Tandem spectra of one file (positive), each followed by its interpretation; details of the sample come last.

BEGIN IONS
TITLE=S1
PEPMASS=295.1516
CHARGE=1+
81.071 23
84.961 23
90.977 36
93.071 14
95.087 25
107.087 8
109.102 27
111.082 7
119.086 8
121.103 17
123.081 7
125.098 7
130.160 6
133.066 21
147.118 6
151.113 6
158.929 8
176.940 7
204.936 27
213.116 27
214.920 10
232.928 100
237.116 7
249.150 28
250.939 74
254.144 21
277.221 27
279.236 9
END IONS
Small ions: 123.081 C8H11O+, 119.086 C9H11+, 107.087 C8H11+, 93.071 C7H9+. It comes off at 4.7 min.

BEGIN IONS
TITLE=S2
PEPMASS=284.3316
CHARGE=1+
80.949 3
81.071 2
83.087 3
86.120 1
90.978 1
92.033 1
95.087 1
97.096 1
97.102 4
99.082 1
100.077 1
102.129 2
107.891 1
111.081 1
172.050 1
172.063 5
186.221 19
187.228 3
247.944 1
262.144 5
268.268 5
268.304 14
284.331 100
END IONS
Best ion formula, uncertain: C19H42N+. It comes off at 4.7 min.

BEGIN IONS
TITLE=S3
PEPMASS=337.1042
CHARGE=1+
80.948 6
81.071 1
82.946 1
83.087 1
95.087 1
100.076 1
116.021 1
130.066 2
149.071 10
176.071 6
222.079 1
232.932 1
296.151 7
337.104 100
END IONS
Small ions: 100.076 C5H10NO+, 81.071 C6H9+. It comes off at 4.7 min.

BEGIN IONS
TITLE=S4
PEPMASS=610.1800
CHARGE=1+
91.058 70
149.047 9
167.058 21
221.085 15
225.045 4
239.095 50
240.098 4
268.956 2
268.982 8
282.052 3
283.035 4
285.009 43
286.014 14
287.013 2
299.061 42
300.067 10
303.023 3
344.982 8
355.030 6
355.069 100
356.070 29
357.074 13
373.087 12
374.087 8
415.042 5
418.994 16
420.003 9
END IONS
Reads as siloxane background ion. It comes off at 4.7 min.

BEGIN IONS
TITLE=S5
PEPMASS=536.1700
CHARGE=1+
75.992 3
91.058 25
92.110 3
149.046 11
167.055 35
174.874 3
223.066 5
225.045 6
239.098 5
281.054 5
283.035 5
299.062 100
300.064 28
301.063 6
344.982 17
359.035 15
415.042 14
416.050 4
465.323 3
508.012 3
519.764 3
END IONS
Reads as siloxane background ion. It comes off at 4.8 min.

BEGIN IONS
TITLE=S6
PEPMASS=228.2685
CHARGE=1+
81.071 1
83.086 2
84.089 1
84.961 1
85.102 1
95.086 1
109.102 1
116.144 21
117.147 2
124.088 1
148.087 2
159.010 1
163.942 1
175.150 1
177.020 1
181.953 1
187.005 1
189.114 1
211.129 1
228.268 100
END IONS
Ion formula C15H34N+; adduct and structure open. A better scan would help confirm this. It comes off at 4.8 min.
Peak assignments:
- 228.268: C15H34N+ precursor
- 116.144: C7H18N+
- 83.086: C6H11+

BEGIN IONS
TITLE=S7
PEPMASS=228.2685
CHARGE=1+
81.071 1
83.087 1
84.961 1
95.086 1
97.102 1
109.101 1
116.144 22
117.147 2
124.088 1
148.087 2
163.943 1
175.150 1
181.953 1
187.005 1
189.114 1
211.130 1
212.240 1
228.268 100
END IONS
Ion formula C15H34N+; adduct and structure open. A better scan would help confirm this. It comes off at 4.7 min.
Peak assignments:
- 228.268: C15H34N+ precursor
- 116.144: C7H18N+

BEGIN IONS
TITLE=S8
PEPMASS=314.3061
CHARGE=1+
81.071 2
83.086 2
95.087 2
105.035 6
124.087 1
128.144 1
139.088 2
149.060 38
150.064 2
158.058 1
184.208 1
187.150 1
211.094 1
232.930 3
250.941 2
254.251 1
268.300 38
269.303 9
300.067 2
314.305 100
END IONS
Best ion formula, uncertain: C19H40NO2+. It comes off at 4.7 min.

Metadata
MS platform: Q Exactive
Sample metadata: run type: blank
Title: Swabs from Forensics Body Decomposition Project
Keywords: Corpse, Swab, Decomposition
